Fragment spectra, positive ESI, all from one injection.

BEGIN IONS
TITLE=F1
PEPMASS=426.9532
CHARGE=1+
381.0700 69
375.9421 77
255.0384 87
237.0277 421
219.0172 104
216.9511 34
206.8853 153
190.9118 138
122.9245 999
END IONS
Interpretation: Likely inorganic or metal-containing ion. Estimated probability 0.80. tR 34 s.

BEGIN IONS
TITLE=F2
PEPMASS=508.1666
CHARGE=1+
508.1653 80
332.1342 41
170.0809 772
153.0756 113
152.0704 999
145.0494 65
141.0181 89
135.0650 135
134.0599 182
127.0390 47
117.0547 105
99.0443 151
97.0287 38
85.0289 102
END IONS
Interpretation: Formula candidates: C20H30NO14+, score 0.52. The first would be C20H26O14 as [M+NH4]+. Assuming C20H30NO14+: peaks explained: 332.1342 C14H22NO8+, 170.0809 C8H12NO3+, 152.0704 C8H10NO2+, 145.0494 C6H9O4+, 141.0181 C6H5O4+, 135.0650 C5H11O4+, 127.0390 C6H7O3+, 117.0547 C5H9O3+, 99.0443 C5H7O2+, 85.0289 C4H5O2+. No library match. tR 39 s.

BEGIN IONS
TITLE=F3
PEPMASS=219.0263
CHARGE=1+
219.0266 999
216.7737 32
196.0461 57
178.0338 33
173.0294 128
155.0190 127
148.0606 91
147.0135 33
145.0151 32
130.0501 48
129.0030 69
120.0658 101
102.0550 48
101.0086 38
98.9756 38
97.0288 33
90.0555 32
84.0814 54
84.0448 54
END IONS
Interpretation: Low-mass fragments fit 130.0501 C5H8NO3+, 102.0550 C4H8NO2+, 97.0288 C5H5O2+, 84.0448 C4H6NO+. Possible markers: 84.0448 (glutamate or glutamine fragment). Formula: undetermined. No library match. tR 36 s.

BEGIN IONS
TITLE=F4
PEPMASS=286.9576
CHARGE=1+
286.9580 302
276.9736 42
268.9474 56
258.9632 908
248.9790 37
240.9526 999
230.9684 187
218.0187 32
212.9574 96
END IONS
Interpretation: Likely inorganic or metal-containing ion. Estimated probability 0.80. tR 33 s.

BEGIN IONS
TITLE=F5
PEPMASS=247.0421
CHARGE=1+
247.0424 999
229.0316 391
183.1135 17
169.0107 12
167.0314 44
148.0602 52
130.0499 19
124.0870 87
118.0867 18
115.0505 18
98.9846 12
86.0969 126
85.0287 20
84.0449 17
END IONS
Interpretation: Neutral losses: H2O to 229.0316. Low-mass fragments fit 85.0287 C4H5O2+. Formula candidates: C5H15N2O5S2+, score 0.16. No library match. tR 38 s.

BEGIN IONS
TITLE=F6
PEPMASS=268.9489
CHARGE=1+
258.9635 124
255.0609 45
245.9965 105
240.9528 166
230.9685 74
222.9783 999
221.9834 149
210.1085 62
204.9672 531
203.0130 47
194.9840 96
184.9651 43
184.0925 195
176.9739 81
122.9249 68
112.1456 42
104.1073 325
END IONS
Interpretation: Likely inorganic or metal-containing ion. Estimated probability 0.80. tR 33 s.

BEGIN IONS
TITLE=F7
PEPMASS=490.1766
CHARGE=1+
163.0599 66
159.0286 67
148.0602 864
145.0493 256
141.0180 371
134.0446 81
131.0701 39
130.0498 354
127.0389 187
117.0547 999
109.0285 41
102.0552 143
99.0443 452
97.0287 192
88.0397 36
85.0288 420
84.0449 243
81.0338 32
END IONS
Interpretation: The ion is C17H32NO15+. A better scan would help confirm this. Estimated probability 0.96. tR 38 s.
Assigned peaks: m/z 163.0599 C6H11O5+; m/z 159.0286 C6H7O5+; m/z 145.0493 C6H9O4+; m/z 141.0180 C6H5O4+; m/z 127.0389 C6H7O3+; m/z 117.0547 C5H9O3+; m/z 109.0285 C6H5O2+; m/z 99.0443 C5H7O2+; m/z 97.0287 C5H5O2+; m/z 85.0288 C4H5O2+

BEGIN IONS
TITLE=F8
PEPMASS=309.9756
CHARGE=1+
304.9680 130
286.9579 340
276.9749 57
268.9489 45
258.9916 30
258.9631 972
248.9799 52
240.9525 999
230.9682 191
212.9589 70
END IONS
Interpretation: Likely inorganic or metal-containing ion. Estimated probability 0.80. tR 33 s.

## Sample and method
Organism or sample type: Stachytarpheta cayennensis
Instrument: Q Exactive
Material: plant
Method: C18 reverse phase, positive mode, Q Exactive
Extract: methanol-water (4:1)
Latitude and longitude as deposited: 21.62 N, 158.01 W
Title: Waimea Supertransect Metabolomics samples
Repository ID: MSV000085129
